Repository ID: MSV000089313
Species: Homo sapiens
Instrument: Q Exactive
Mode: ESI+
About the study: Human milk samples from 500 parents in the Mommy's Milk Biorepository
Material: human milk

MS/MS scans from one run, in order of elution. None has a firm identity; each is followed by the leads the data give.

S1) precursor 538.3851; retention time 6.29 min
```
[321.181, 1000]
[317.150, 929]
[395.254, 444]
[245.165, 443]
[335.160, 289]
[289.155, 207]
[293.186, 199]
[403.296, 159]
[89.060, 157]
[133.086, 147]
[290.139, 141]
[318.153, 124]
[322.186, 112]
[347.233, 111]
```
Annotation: Small ions: 133.086 C6H13O3+, 89.060 C4H9O2+. Commonly read as 89.060 (polyethylene glycol unit), though other structures fit. Tentative formulas, best first: C29H52N3O6+, score 0.17. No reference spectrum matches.

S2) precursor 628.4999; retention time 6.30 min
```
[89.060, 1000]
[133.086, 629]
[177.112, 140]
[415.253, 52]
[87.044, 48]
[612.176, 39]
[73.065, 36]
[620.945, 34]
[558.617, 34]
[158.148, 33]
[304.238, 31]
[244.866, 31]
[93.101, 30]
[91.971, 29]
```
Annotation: [M+NH4]+ of C32H66O10; a weak lead is CCCCCCCCCCCCCCOCCOCCOCCOCCOCCOCCOCCOCCOCCO or something close to it.
Peak formulas, by exact mass: 87.044 = C4H7O2+; 89.060 = C4H9O2+; 133.086 = C6H13O3+; 177.112 = C8H17O4+; 415.253 = C18H39O10+
Ranked candidates for C32H66O10 [M+NH4]+: 0.65 CCCCCCCCCCCCCCOCCOCCOCCOCCOCCOCCOCCOCCOCCO; 0.35 something else

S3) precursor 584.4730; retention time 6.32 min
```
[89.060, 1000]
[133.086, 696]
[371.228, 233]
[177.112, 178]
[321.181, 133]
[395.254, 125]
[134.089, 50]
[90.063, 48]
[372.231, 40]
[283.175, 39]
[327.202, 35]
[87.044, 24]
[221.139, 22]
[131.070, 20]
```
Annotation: [M+NH4]+ of C30H62O9; a weak lead is CCCCCCCCCCCCCCOCCOCCOCCOCCOCCOCCOCCOCCO or something close to it.
Peak formulas, by exact mass: 89.060 = C4H9O2+; 133.086 = C6H13O3+; 177.112 = C8H17O4+; 371.228 = C16H35O9+
Ranked candidates for C30H62O9 [M+NH4]+: 0.58 CCCCCCCCCCCCCCOCCOCCOCCOCCOCCOCCOCCOCCO; 0.42 something else

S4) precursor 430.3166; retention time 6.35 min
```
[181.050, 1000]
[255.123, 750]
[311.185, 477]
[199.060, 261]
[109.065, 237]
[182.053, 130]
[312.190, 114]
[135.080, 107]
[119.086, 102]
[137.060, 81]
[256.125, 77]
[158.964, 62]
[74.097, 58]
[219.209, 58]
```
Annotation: Small ions: 137.060 C8H9O2+, 135.080 C9H11O+, 119.086 C9H11+, 109.065 C7H9O+, 74.097 C4H12N+. No confident formula. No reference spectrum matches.

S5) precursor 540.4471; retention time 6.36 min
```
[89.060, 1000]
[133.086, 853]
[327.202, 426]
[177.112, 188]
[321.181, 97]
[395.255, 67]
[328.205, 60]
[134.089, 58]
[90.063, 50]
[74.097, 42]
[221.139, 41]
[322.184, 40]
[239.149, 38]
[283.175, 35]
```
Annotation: [M+NH4]+ of C28H58O8; a weak lead is CCCCCCCCCCCCCCOCCOCCOCCOCCOCCOCCOCCO or something close to it.
Peak formulas, by exact mass: 327.202 = C14H31O8+
Ranked candidates for C28H58O8 [M+NH4]+: 0.59 CCCCCCCCCCCCCCOCCOCCOCCOCCOCCOCCOCCO; 0.41 something else

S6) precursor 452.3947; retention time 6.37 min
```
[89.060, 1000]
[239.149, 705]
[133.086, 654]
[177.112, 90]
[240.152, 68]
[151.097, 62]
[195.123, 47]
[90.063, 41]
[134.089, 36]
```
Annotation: Likely CCCCCCCCCCCCCCOCCOCCOCCOCCOCCO or a close isomer (C24H50O6, [M+NH4]+). Class: Organooxygen compounds.
Peak formulas, by exact mass: 151.097 = C6H15O4+; 195.123 = C8H19O5+; 239.149 = C10H23O6+
Ranked candidates for C24H50O6 [M+NH4]+: 0.75 CCCCCCCCCCCCCCOCCOCCOCCOCCOCCO; 0.25 something else

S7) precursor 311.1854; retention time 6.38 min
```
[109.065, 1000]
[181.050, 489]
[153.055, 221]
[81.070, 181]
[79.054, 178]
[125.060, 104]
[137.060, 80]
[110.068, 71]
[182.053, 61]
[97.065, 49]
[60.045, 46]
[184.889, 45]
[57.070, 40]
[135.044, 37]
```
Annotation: Likely formula C17H26O5 ([M+H]+, ion C17H27O5+).
Peak formulas, by exact mass: 57.070 = C4H9+; 79.054 = C6H7+; 81.070 = C6H9+; 97.065 = C6H9O+; 109.065 = C7H9O+; 125.060 = C7H9O2+ (loss of C10H18O3); 137.060 = C8H9O2+ (loss of C9H18O3); 153.055 = C8H9O3+ (loss of C9H18O2); 181.050 = C9H9O4+ (loss of C8H18O)
Ranked candidates for C17H26O5 [M+H]+: 0.11 CC(C)COC(=O)C1=C(C(=O)OCC(C)C)C2(C)CCC1O2; 0.05 dibutyl 3-oxatricyclo[3.2.1.02,4]octane-6,7-dicarboxylate, CCCCOC(=O)C1C2CC(C3OC23)C1C(=O)OCCCC; 0.84 something else

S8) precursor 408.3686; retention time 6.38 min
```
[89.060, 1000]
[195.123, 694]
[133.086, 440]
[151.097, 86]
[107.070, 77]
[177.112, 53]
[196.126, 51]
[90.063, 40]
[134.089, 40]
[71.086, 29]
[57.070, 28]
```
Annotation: [M+NH4]+ of C22H46O5; a weak lead is 2-[2-[2-(2-tetradecoxyethoxy)ethoxy]ethoxy]ethanol, CCCCCCCCCCCCCCOCCOCCOCCOCCO or something close to it.
Peak formulas, by exact mass: 107.070 = C4H11O3+; 151.097 = C6H15O4+; 195.123 = C8H19O5+
Ranked candidates for C22H46O5 [M+NH4]+: 0.65 2-[2-[2-(2-tetradecoxyethoxy)ethoxy]ethoxy]ethanol, CCCCCCCCCCCCCCOCCOCCOCCOCCO; 0.35 something else

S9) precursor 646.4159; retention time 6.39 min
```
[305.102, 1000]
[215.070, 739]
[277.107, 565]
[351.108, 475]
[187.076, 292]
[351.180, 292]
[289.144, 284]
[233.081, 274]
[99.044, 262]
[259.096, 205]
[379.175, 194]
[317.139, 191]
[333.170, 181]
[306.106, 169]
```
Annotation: Small ions: 99.044 C5H7O2+. No confident formula. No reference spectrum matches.

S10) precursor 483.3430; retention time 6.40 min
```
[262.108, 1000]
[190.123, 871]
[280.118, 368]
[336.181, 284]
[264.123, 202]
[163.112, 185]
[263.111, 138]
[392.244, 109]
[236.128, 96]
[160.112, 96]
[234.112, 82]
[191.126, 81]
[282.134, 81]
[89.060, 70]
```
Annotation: Small ions: 163.112 C11H15O+, 160.112 C11H14N+, 89.060 C4H9O2+. Tentative formulas, best first: C26H47N2O6+, score 0.23. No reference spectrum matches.

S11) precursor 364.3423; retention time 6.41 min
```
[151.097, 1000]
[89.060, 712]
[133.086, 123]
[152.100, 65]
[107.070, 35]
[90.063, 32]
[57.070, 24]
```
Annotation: [M+NH4]+ of C20H42O4; a weak lead is 2-[2-(2-tetradecoxyethoxy)ethoxy]ethanol, CCCCCCCCCCCCCCOCCOCCOCCO or something close to it.
Peak formulas, by exact mass: 151.097 = C6H15O4+
Ranked candidates for C20H42O4 [M+NH4]+: 0.59 2-[2-(2-tetradecoxyethoxy)ethoxy]ethanol, CCCCCCCCCCCCCCOCCOCCOCCO; 0.41 something else

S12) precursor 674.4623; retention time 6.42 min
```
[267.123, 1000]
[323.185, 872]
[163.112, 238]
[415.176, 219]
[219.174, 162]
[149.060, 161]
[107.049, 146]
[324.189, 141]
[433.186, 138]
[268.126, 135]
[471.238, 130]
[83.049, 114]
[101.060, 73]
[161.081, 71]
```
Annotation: Likely CC(C)(C)c1cc(CCC(=O)OCC(CO)(CO)COC(=O)CCc2cc(C(C)(C)C)c(O)c(C(C)(C)C)c2)cc(C(C)(C)C)c1O (C39H60O8, [M+NH4]+).
Peak formulas, by exact mass: 83.049 = C5H7O+; 101.060 = C5H9O2+; 107.049 = C7H7O+ hydroxybenzyl; 149.060 = C9H9O2+; 161.081 = C7H13O4+; 163.112 = C11H15O+; 219.174 = C15H23O+ (*Cc1cc(C(C)(C)C)c(O)c(C(C)(C)C)c1); 267.123 = C14H19O5+; 323.185 = C18H27O5+; 433.186 = C23H29O8+
Ranked candidates for C39H60O8 [M+NH4]+: 0.75 CC(C)(C)c1cc(CCC(=O)OCC(CO)(CO)COC(=O)CCc2cc(C(C)(C)C)c(O)c(C(C)(C)C)c2)cc(C(C)(C)C)c1O; 0.25 something else

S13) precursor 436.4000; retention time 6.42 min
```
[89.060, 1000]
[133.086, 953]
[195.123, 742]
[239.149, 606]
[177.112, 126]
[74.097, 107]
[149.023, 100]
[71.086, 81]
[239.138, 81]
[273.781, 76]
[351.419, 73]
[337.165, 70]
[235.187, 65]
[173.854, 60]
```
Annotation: [M+NH4]+ of C24H50O5; a weak lead is 2-[2-[2-(2-hexadecoxyethoxy)ethoxy]ethoxy]ethanol, CCCCCCCCCCCCCCCCOCCOCCOCCOCCO or something close to it.
Peak formulas, by exact mass: 71.086 = C5H11+; 195.123 = C8H19O5+
Ranked candidates for C24H50O5 [M+NH4]+: 0.69 2-[2-[2-(2-hexadecoxyethoxy)ethoxy]ethoxy]ethanol, CCCCCCCCCCCCCCCCOCCOCCOCCOCCO; 0.31 something else

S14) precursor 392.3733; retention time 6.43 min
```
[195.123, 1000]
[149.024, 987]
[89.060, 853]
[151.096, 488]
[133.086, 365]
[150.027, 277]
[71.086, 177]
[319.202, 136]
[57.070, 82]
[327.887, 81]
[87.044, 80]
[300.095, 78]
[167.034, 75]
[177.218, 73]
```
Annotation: Tentative composition C22H50NO4+.

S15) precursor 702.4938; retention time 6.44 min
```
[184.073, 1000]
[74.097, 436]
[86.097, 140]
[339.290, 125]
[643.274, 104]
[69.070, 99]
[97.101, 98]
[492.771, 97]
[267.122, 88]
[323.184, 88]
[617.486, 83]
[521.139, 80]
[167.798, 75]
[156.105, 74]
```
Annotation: Small ions: 97.101 C7H13+, 86.097 C5H12N+, 74.097 C4H12N+, 69.070 C5H9+. No confident formula. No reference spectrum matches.
